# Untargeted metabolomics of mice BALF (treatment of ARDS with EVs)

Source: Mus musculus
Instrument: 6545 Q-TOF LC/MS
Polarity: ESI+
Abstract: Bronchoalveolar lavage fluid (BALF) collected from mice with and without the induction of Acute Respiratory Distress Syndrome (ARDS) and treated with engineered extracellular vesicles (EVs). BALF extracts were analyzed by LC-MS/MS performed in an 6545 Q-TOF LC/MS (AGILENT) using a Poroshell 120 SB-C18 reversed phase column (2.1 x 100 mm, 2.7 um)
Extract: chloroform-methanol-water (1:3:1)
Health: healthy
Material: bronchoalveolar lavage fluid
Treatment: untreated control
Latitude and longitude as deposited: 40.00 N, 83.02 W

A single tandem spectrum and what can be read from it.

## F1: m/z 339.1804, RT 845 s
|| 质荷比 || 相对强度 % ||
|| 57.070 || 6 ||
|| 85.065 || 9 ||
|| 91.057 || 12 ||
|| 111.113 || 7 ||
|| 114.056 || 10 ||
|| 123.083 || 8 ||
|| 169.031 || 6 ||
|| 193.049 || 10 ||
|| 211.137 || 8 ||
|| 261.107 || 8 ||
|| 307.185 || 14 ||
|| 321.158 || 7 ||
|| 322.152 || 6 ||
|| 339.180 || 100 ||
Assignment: Formula: undetermined. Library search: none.
